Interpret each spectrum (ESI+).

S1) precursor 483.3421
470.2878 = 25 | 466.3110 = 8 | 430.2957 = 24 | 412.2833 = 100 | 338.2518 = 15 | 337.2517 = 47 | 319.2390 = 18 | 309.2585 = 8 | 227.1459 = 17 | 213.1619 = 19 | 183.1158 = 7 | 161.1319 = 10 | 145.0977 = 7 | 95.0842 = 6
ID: C26H47N2O6+; most likely C26H43NO6 as [M+NH4]+. No structure assigned. Likely class: Steroids and steroid derivatives. RT 4.6 min.
Assigned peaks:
  412.2833: C26H38NO3+ (loss of H9NO3)
  338.2518: C16H36NO6+
  337.2517: C24H33O+
  319.2390: C24H31+
  213.1619: C16H21+
  183.1158: C14H15+
  161.1319: C12H17+
  95.0842: C7H11+
Ranked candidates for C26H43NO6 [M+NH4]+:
  0.04 CC(CCC(=O)NCC(=O)O)C1CCC2C3CC(O)C4C(O)CCCC4(C)C3CC(O)C12C
  0.04 glycohyocholic acid, CC(CCC(=O)NCC(=O)O)C1CCC2C3C(O)C(O)C4CC(O)CCC4(C)C3CCC12C
  0.03 CC(CCC(=O)NCC(=O)O)C1CCC2C3CC(O)C4CC(O)CCC4(C)C3CC(O)C12C
  0.89 not listed

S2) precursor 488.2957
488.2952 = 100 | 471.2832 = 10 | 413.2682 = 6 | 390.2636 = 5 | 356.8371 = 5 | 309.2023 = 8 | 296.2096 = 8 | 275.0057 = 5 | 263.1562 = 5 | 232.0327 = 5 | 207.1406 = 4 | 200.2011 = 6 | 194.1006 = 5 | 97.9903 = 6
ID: Ion formula C26H43NNaO6+; adduct and structure open. This scan alone may not settle the call. RT 4.6 min.

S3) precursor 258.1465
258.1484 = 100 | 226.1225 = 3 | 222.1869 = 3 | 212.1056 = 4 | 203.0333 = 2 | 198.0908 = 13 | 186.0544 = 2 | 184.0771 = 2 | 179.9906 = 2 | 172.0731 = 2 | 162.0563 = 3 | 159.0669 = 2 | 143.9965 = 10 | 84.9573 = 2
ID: Best ion formula, uncertain: C16H20NO2+. This scan alone may not settle the call. RT 4.9 min.

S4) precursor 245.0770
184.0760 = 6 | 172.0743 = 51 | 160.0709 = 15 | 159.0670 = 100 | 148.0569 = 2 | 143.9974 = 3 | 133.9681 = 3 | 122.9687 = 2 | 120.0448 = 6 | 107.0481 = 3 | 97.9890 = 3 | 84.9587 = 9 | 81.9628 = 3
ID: Best ion formula, uncertain: C12H14NaO4+. Another ion of the same compound would help confirm this. RT 5.2 min.

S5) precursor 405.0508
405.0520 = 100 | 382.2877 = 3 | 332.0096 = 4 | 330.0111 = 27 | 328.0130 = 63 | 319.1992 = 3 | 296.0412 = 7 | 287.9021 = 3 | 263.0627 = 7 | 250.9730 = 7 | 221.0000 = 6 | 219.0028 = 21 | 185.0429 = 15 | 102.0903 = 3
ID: C24H18ClS2+; most likely C24H18ClS2 as [M]+. No structure assigned. RT 5.5 min.
Assigned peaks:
  405.0520: precursor
  328.0130: C18H13ClS2+•
  296.0412: C18H13ClS+•
  250.9730: C12H8ClS2+
  219.0028: C12H8ClS+
Ranked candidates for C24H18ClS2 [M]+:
  0.18 Clc1ccc(Sc2ccc([S+](c3ccccc3)c3ccccc3)cc2)cc1 (in silico)
  0.08 (4-chlorophenyl)-phenyl-(4-phenylsulfanylphenyl)sulfanium, Clc1ccc([S+](c2ccccc2)c2ccc(Sc3ccccc3)cc2)cc1
  0.74 not listed

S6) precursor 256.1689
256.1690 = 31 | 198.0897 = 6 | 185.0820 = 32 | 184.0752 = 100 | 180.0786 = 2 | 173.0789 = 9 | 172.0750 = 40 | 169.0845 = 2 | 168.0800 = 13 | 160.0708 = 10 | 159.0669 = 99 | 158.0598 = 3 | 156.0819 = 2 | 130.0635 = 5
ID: Tentative formulas, best first: C17H22NO+ (66% of fragment height). The first would be C17H21NO as [M+H]+. If C17H22NO+: fragments: 198.0897 C13H12NO+, 184.0752 C12H10NO+, 172.0750 C11H10NO+, 168.0800 C12H10N+, 130.0635 C9H8N+. RT 5.5 min.

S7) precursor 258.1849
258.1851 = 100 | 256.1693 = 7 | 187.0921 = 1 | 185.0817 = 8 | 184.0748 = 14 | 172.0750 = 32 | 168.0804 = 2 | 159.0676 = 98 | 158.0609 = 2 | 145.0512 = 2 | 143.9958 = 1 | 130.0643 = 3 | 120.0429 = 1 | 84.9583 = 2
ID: Tentatively 2-n-octyl-4-hydroxyquinoline, CCCCCCCCc1cc(=O)c2ccccc2[nH]1 (C17H23NO, [M+H]+). Likely class: Quinolines and derivatives. RT 5.6 min.
Assigned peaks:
  258.1851: precursor
  172.0750: C11H10NO+ (loss of C6H14)
  159.0676: C10H9NO+•
Ranked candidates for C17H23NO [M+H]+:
  0.61 2-n-octyl-4-hydroxyquinoline, CCCCCCCCc1cc(=O)c2ccccc2[nH]1
  0.05 2-(6-methylheptyl)-1H-quinolin-4-one, CC(C)CCCCCc1cc(=O)c2ccccc2[nH]1
  0.04 2-(4-methylheptyl)-1H-quinolin-4-one, CCCC(C)CCCc1cc(=O)c2ccccc2[nH]1
  0.30 not listed

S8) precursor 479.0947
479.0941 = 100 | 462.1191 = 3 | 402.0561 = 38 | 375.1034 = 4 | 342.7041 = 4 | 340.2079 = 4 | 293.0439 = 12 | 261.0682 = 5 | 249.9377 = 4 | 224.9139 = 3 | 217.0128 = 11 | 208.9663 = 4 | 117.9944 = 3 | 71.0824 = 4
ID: Tentatively phenyl-bis(4-phenylsulfanylphenyl)sulfanium, c1ccc(Sc2ccc([S+](c3ccccc3)c3ccc(Sc4ccccc4)cc3)cc2)cc1 or a related isomer (C30H23S3, [M]+). Likely class: Thioethers. This scan alone may not settle the call. RT 6.4 min.
Assigned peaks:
  479.0941: precursor
  402.0561: C24H18S3+•
  293.0439: C18H13S2+
  217.0128: C12H9S2+
Ranked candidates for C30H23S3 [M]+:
  0.37 phenyl-bis(4-phenylsulfanylphenyl)sulfanium, c1ccc(Sc2ccc([S+](c3ccccc3)c3ccc(Sc4ccccc4)cc3)cc2)cc1
  0.07 c1ccc(Sc2ccc(Sc3ccc([S+](c4ccccc4)c4ccccc4)cc3)cc2)cc1
  0.56 not listed

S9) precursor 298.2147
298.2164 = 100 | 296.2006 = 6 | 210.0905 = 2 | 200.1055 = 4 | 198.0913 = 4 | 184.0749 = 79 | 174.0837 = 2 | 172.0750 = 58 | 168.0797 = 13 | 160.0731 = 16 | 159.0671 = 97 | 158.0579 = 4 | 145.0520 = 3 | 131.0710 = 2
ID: Tentative formulas, best first: C20H28NO+ (72% of fragment height). The first would be C20H27NO as [M+H]+. If C20H28NO+: peaks explained: 184.0749 C12H10NO+, 172.0750 C11H10NO+, 168.0797 C12H10N+. RT 6.4 min.

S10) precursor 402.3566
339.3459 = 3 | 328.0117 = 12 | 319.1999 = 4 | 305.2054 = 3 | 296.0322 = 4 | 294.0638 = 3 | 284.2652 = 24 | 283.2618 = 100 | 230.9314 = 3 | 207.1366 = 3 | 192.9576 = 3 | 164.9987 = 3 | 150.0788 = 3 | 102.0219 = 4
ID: Best ion formula, uncertain: C23H48NO4+. RT 6.7 min.
Assigned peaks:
  283.2618: C18H35O2+

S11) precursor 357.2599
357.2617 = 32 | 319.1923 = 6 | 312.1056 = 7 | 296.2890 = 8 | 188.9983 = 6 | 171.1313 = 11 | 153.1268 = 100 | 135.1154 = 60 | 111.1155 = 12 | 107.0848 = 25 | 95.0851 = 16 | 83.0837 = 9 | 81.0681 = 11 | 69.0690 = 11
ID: By mass alone: 153.1268 C10H17O+, 135.1154 C10H15+, 111.1155 C8H15+, 107.0848 C8H11+, 95.0851 C7H11+, 69.0690 C5H9+. Tentative formulas, best first: C18H38NaO5+ (56% of fragment height). RT 6.7 min.

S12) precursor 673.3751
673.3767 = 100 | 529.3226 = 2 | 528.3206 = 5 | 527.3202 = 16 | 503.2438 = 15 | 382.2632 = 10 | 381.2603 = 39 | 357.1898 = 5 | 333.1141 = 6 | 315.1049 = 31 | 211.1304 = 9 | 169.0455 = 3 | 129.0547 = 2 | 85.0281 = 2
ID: Tentatively Rha-Rha-C10-C10, CCCCCCCC(CC(=O)O)OC(=O)CC(CCCCCCC)OC1OC(C)C(O)C(O)C1OC1OC(C)C(O)C(O)C1O or a related isomer (C32H58O13, [M+Na]+). Likely class: Fatty Acyls. RT 6.7 min.
Assigned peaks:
  673.3767: precursor
  527.3202: C28H47O9+
  357.1898: C18H29O7+
  333.1141: C12H22NaO9+
  211.1304: C10H20NaO3+
  169.0455: C6H10NaO4+
  129.0547: C6H9O3+
  85.0281: C4H5O2+
Ranked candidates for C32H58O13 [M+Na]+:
  0.66 Rha-Rha-C10-C10, CCCCCCCC(CC(=O)O)OC(=O)CC(CCCCCCC)OC1OC(C)C(O)C(O)C1OC1OC(C)C(O)C(O)C1O
  0.06 CCCCCCCC(CC(=O)O)OC(=O)CC(CCCCCCC)OC1OC(C)C(O)C(OC2OC(C)C(O)C(O)C2O)C1O
  0.05 CCCCCCCC(CC(=O)O)OC(=O)CC(CCCCCCC)OC1(OC2OC(C)C(O)C(O)C2O)COC(C)C(O)C1O
  0.04 CCCCCC(C)C(CC(=O)O)OC(=O)CC(OC1OC(C)C(O)C(O)C1OC1OC(C)C(O)C(O)C1O)C(C)CCCCC
  0.19 not listed

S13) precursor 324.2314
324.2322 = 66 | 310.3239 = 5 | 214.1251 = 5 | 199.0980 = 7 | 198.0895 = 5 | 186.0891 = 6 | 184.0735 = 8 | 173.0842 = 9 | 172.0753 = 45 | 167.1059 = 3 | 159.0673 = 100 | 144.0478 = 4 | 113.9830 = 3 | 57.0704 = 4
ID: Ion formula C22H30NO+; adduct and structure open. Likely class: Quinolines and derivatives. This scan alone may not settle the call. RT 6.7 min.
Assigned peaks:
  324.2322: precursor
  198.0895: C13H12NO+
  172.0753: C11H10NO+
  159.0673: C10H9NO+•
  57.0704: C4H9+

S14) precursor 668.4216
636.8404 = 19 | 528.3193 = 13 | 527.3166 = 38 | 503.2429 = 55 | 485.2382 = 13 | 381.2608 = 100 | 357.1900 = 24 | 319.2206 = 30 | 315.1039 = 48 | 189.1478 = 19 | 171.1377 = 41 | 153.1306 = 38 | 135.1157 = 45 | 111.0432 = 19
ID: Best ion formula, uncertain: C32H62NO13+. Another ion of the same compound would help confirm this. Much of the strong signal is not assigned to this ion. RT 6.8 min.

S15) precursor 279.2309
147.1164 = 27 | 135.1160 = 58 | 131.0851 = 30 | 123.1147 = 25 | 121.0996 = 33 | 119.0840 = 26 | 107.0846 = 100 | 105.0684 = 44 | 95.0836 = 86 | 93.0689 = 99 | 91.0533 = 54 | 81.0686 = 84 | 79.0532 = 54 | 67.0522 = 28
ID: Ion formula C18H31O2+; adduct and structure open. This scan alone may not settle the call. RT 6.8 min.
Assigned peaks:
  147.1164: C11H15+
  135.1160: C10H15+
  131.0851: C10H11+
  121.0996: C9H13+
  119.0840: C9H11+
  107.0846: C8H11+
  105.0684: C8H9+
  93.0689: C7H9+
  91.0533: C7H7+
  81.0686: C6H9+
  79.0532: C6H7+

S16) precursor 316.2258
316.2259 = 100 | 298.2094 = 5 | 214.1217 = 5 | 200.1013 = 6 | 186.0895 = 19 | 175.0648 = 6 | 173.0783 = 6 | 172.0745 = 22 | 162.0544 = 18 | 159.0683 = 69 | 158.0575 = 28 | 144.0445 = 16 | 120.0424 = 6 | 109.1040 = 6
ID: Best ion formula, uncertain: C20H30NO2+. Another ion of the same compound would help confirm this. RT 6.9 min.

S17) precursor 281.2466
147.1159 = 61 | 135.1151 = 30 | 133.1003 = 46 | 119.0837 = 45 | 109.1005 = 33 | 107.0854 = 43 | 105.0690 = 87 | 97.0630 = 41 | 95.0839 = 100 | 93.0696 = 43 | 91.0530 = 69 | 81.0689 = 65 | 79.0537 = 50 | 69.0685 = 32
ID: Ion formula C18H33O2+; adduct and structure open. This scan alone may not settle the call. RT 7.1 min.
Assigned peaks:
  147.1159: C11H15+
  133.1003: C10H13+
  109.1005: C8H13+
  107.0854: C8H11+
  105.0690: C8H9+
  93.0696: C7H9+
  91.0530: C7H7+
  81.0689: C6H9+
  79.0537: C6H7+

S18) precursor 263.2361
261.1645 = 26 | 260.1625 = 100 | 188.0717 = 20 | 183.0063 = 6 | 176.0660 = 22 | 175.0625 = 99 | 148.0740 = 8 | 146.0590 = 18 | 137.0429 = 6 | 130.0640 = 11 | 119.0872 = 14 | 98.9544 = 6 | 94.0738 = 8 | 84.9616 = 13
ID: Best ion formula, uncertain: C18H31O+. Another ion of the same compound would help confirm this. Much of the strong signal is not assigned to this ion. RT 7.1 min.

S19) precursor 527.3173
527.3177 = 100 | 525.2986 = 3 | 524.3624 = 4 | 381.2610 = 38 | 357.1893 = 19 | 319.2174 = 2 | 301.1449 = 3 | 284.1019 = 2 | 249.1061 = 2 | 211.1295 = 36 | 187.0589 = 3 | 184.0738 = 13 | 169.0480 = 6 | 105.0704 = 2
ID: Neutral losses: C6H10O4 to 381.2610. RT 7.3 min.

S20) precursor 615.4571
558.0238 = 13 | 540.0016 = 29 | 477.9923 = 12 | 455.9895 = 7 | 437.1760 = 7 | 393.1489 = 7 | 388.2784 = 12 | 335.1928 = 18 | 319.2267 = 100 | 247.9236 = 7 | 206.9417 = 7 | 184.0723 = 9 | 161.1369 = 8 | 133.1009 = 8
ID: Ion formula C36H64NaO6+; adduct and structure open. This scan alone may not settle the call. RT 7.4 min.
Assigned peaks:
  319.2267: C20H31O3+
  133.1009: C10H13+

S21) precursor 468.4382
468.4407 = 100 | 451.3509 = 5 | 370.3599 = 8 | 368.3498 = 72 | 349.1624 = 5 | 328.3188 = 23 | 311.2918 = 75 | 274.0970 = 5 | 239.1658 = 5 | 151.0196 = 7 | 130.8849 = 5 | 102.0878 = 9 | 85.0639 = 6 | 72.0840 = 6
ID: Tentatively CCCCCCCCCCCCCCCCCC(=O)OCCN1C(C)(C)CC(O)CC1(C)C or a related isomer (C29H57NO3, [M+H]+). This scan alone may not settle the call. RT 7.7 min.
Assigned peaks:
  468.4407: precursor
  368.3498: C23H46NO2+
  328.3188: C20H42NO2+
  311.2918: C20H39O2+
  85.0639: C5H9O+
Ranked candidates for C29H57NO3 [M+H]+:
  0.68 CCCCCCCCCCCCCCCCCC(=O)OCCN1C(C)(C)CC(O)CC1(C)C
  0.32 not listed

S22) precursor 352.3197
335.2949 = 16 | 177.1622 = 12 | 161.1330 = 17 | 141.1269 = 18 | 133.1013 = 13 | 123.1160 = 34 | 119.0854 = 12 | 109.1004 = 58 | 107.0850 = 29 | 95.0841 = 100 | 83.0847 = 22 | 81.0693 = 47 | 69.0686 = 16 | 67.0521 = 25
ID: C22H42NO2+; most likely C22H38O2 as [M+NH4]+. No structure assigned. Likely class: Fatty Acyls. RT 8.2 min.
Assigned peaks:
  177.1622: C13H21+
  141.1269: C9H17O+
  133.1013: C10H13+
  123.1160: C9H15+
  119.0854: C9H11+
  109.1004: C8H13+
  107.0850: C8H11+
  95.0841: C7H11+
  83.0847: C6H11+
  81.0693: C6H9+
  69.0686: C5H9+

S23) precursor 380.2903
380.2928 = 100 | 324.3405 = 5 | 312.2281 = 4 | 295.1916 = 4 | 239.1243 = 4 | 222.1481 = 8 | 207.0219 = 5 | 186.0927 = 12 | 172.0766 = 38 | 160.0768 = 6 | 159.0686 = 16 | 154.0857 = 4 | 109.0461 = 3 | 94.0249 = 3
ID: Neutral losses: C5H8 to 312.2281. By mass alone: 154.0857 C8H12NO2+. RT 8.3 min.

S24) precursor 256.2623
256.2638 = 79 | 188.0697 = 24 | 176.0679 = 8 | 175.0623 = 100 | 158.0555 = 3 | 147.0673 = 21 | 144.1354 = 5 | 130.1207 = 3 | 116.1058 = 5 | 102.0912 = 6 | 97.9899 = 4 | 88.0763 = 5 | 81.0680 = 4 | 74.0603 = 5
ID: Ion formula C16H34NO+; adduct and structure open. This scan alone may not settle the call. Much of the strong signal is not assigned to this ion. RT 8.4 min.

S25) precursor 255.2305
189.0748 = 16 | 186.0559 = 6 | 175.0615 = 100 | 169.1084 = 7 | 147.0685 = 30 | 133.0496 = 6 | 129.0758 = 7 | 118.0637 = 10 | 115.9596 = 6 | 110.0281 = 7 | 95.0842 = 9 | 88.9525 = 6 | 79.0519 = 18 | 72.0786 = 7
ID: Best ion formula, uncertain: C16H31O2+. This scan alone may not settle the call. Much of the strong signal is not assigned to this ion. RT 8.5 min.

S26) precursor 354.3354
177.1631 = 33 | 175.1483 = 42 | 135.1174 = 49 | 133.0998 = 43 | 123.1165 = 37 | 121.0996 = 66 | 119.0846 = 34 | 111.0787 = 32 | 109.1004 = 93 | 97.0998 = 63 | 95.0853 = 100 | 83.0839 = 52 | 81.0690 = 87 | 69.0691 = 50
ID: C22H44NO2+; most likely C22H43NO2 as [M+H]+. No structure assigned. RT 8.7 min.
Assigned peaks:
  177.1631: C13H21+
  133.0998: C10H13+
  123.1165: C9H15+
  121.0996: C9H13+
  119.0846: C9H11+
  109.1004: C8H13+
  97.0998: C7H13+
  95.0853: C7H11+
  81.0690: C6H9+
  69.0691: C5H9+

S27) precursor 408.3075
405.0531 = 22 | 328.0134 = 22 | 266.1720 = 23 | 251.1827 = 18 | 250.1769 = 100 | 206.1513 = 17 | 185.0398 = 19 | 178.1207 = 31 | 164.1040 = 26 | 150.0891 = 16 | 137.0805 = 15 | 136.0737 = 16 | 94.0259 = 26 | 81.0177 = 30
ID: C22H43NNaO4+; most likely C22H43NO4 as [M+Na]+. No structure assigned. This scan alone may not settle the call. RT 9.0 min.
Assigned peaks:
  266.1720: C13H25NNaO3+
  250.1769: C13H25NNaO2+
  206.1513: C11H21NNaO+
  178.1207: C11H16NO+
  164.1040: C8H15NNaO+
  150.0891: C7H13NNaO+
  137.0805: C5H13O4+
  94.0259: C3H5NNaO+
  81.0177: CH5O4+

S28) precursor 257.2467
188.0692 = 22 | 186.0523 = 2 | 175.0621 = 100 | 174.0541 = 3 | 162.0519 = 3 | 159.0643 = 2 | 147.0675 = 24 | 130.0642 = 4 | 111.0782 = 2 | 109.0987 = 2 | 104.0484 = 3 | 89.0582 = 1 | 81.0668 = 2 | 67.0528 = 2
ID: Best ion formula, uncertain: C16H33O2+. This scan alone may not settle the call. Much of the strong signal is not assigned to this ion. RT 9.2 min.

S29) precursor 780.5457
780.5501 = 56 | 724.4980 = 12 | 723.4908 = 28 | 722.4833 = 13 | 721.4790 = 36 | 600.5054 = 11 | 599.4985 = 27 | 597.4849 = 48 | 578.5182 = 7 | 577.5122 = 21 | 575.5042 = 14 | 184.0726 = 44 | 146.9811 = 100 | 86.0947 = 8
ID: A weak lead: PC 34:2, C42H80NO8P, [M+Na]+. RT 9.3 min.
Assigned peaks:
  780.5501: precursor
  723.4908: C39H73NaO8P+ (loss of C3H7N)
  577.5122: C35H70NaO4+
  575.5042: C40H65NO+•
  146.9811: C2H5NaO4P+

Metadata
Species: Pseudomonas aeruginosa
Instrument: impact
Strain: PAO1
Time: 72 h
Medium: SCFM1 with 0.5% porcine gastric mucin
Dataset: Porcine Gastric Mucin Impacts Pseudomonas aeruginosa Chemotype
Keywords: mucin, porcine gastric mucin, artificial sputum medium, ASM
